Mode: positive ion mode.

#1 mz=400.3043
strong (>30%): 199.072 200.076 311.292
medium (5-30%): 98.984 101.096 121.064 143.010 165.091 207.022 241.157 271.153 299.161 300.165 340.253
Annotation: Tentative composition C22H42NO5+. This scan alone may not settle the call. RT 6.3 min.

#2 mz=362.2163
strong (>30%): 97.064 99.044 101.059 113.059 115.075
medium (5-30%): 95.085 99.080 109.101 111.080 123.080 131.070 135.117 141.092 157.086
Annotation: Ion C17H32NO7+, likely [M+NH4]+ of C17H28O7; structure open. (p = 0.79). RT 6.3 min.
Peak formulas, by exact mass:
157.086 C8H13O3+
141.092 C8H13O2+
135.117 C10H15+
131.070 C6H11O3+
123.080 C8H11O+
115.075 C6H11O2+
113.059 C6H9O2+
111.080 C7H11O+
109.101 C8H13+
101.059 C5H9O2+
99.080 C6H11O+
99.044 C5H7O2+
97.064 C6H9O+
95.085 C7H11+

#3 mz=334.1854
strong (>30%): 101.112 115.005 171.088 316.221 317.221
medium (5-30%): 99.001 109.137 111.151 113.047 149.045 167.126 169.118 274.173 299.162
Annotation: Tentative composition C15H28NO7+. This scan alone may not settle the call. RT 6.3 min.

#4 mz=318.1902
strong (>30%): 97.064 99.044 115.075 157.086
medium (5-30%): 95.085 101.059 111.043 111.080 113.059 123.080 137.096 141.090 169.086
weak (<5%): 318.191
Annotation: Ion C15H28NO6+, likely [M+NH4]+ of C15H24O6; structure open. (p = 0.88). RT 6.3 min.
Candidates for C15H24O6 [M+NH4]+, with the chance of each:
CC=COC1C(C2COC(C)(C)O2)OC2OC(C)(C)OC21: 0.11
something else: 0.89
Peak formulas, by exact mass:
318.191 precursor
169.086 C9H13O3+ (C6H15NO3 lost)
157.086 C8H13O3+ (C7H15NO3 lost)
141.090 C8H13O2+ (C7H15NO4 lost)
137.096 C9H13O+ (C6H15NO5 lost)
123.080 C8H11O+ (C7H17NO5 lost)
115.075 C6H11O2+
113.059 C6H9O2+
111.080 C7H11O+
111.043 C6H7O2+
101.059 C5H9O2+
99.044 C5H7O2+
97.064 C6H9O+
95.085 C7H11+

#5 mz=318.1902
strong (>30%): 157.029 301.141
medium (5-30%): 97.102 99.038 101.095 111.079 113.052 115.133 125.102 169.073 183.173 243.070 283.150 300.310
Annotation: Composition C15H28NO6+; not identified further. This scan alone may not settle the call. Some main peaks are unassigned, so the spectrum may be mixed. RT 6.3 min.

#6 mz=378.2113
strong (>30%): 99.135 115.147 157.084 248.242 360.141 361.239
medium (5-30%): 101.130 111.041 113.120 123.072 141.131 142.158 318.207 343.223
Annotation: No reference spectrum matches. No formula scored well. Low-mass fragments fit 115.147 C8H19+. RT 6.4 min.

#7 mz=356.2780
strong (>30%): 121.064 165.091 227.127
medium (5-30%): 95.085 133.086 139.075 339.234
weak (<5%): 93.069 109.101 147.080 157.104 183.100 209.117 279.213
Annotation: Tentatively CC(C)(C)CC(C)(C)c1ccc(OCCOCCOCCO)cc1 (C20H34O4, [M+NH4]+). Likely class: Benzene and substituted derivatives. (p = 0.63). RT 6.4 min.
Candidates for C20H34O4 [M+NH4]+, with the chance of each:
CC(C)(C)CC(C)(C)c1ccc(OCCOCCOCCO)cc1: 0.63
CCCCCC(C)(C)c1ccc(OCCOCCOCCO)cc1: 0.06
something else: 0.31
Peak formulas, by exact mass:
227.127 C12H19O4+ (C8H19N lost)
165.091 C10H13O2+ (C10H25NO2 lost)
139.075 C8H11O2+
121.064 C8H9O+
109.101 C8H13+
95.085 C7H11+

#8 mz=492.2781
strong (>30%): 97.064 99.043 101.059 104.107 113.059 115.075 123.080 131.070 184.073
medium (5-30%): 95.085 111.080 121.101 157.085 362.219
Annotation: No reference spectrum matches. No formula scored well. Low-mass fragments fit 157.085 C8H13O3+, 131.070 C6H11O3+, 123.080 C8H11O+, 121.101 C9H13+, 115.075 C6H11O2+, 113.059 C6H9O2+, 111.080 C7H11O+, 104.107 C5H14NO+, 101.059 C5H9O2+, 99.043 C5H7O2+, 97.064 C6H9O+, 95.085 C7H11+. Possible markers: 104.107 (choline). RT 6.4 min.

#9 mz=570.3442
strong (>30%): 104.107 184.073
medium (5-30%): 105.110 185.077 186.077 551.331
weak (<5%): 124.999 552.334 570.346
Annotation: Probably LPC 22:6, C30H50NO7P, as [M+H]+. What was isolated is the M+2 isotope of that ion. (p = 0.78). RT 6.6 min.

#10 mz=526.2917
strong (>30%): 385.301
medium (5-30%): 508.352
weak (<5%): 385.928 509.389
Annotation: Tentative composition C27H45NO7P+. This scan alone may not settle the call. (p = 0.85). RT 6.6 min.

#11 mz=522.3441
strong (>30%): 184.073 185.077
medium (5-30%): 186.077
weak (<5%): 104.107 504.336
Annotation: A weak lead: LPC 18:2, C26H50NO7P, [M+H]+. What was isolated is the M+2 isotope of that ion. (p = 0.51). RT 6.6 min.

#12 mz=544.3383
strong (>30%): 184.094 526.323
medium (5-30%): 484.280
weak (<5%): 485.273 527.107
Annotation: Tentative composition C28H51NO7P+. This scan alone may not settle the call. RT 6.7 min.

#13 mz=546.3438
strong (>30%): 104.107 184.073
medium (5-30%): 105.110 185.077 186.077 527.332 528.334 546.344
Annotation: Tentative composition C28H51NO7P+. What was isolated is the M+2 isotope of that ion. (p = 0.64). RT 6.7 min.

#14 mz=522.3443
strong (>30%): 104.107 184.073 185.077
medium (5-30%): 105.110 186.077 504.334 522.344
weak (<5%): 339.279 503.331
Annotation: Probably LPC 18:2, C26H50NO7P, as [M+H]+. What was isolated is the M+2 isotope of that ion. (p = 0.75). RT 6.8 min.

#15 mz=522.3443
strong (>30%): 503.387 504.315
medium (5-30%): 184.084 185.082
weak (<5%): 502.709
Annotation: Composition C26H51NO7P+; not identified further. What was isolated is the M+2 isotope of that ion. RT 6.8 min.

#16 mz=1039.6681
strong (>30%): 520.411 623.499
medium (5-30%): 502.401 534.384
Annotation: Tentative composition C52H101N2O14P2+. This scan alone may not settle the call. Some main peaks are unassigned, so the spectrum may be mixed. RT 6.9 min.

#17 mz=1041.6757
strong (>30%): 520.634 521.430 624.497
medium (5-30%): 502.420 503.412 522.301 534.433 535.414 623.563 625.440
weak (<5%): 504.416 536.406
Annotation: Tentative composition C52H101N2O14P2+. What was isolated is the M+2 isotope of that ion. RT 6.9 min.

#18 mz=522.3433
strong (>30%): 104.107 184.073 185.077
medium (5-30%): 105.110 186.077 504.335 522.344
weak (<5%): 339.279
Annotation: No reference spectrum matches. No formula scored well. Neutral losses: H2O to 504.335. Low-mass fragments fit 104.107 C5H14NO+. Possible markers: 104.107 (choline). RT 7.0 min.

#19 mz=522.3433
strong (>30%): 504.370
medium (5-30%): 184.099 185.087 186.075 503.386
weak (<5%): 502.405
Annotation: Tentative composition C26H51NO7P+. What was isolated is the M+2 isotope of that ion. RT 7.0 min.

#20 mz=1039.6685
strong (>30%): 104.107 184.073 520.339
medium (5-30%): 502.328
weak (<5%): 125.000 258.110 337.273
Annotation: Tentative composition C52H101N2O14P2+. Likely class: Glycerophospholipids. (p = 0.84). RT 7.0 min.
Peak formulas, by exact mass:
184.073 C5H15NO4P+
104.107 C5H14NO+

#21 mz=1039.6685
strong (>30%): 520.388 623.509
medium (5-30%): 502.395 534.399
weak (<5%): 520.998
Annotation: Tentative composition C52H101N2O14P2+. This scan alone may not settle the call. Some main peaks are unassigned, so the spectrum may be mixed. RT 7.0 min.

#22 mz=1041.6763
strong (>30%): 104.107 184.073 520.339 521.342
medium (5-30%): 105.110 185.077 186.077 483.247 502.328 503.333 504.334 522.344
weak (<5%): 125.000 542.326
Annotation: Tentative composition C52H101N2O14P2+. What was isolated is the M+2 isotope of that ion. (p = 0.72). RT 7.0 min.

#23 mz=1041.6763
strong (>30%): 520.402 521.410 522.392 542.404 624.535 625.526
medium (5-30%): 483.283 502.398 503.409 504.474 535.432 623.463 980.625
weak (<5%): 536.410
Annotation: Tentative composition C52H101N2O14P2+. What was isolated is the M+2 isotope of that ion. RT 7.0 min.

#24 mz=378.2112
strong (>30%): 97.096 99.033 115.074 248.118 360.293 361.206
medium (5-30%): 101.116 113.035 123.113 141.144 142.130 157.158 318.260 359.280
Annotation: Tentative composition C17H32NO8+. This scan alone may not settle the call. RT 7.1 min.

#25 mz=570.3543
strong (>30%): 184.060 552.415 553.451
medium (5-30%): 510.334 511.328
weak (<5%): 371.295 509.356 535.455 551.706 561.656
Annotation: Tentative composition C30H53NO7P+. This scan alone may not settle the call. Some main peaks are unassigned, so the spectrum may be mixed. RT 7.1 min.

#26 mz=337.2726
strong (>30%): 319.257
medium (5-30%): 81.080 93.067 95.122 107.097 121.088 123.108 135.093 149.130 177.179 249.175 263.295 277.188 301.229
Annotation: Tentative composition C21H37O3+. RT 7.1 min.

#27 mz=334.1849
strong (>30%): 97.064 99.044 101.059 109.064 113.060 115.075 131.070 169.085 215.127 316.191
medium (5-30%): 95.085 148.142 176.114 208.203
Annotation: Ion C15H28NO7+, likely [M+NH4]+ of C15H24O7; structure open. This scan alone may not settle the call. (p = 0.74). RT 7.2 min.
Peak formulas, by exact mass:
215.127 C11H19O4+ (C4H9NO3 lost)
169.085 C9H13O3+ (C6H15NO4 lost)
131.070 C6H11O3+
115.075 C6H11O2+
113.060 C6H9O2+
109.064 C7H9O+
101.059 C5H9O2+
99.044 C5H7O2+
97.064 C6H9O+
95.085 C7H11+

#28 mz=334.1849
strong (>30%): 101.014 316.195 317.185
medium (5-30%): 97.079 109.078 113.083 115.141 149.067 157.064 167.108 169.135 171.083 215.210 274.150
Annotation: Tentative composition C15H28NO7+. This scan alone may not settle the call. RT 7.2 min.

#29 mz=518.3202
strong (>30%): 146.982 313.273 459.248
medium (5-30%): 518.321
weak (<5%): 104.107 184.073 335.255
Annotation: A weak lead: LPC 16:0, C24H50NO7P, [M+Na]+. (p = 0.64). RT 7.3 min.
Peak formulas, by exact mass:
518.321 precursor
459.248 C21H41NaO7P+ (C3H9N lost)
313.273 C19H37O3+
146.982 C2H5NaO4P+

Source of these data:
Sample origin: Homo sapiens
Acquired on: LTQ Velos ETD
Method: LC-MS/MS lipidomics positive mode
Clinical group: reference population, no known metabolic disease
Material: blood plasma
Title: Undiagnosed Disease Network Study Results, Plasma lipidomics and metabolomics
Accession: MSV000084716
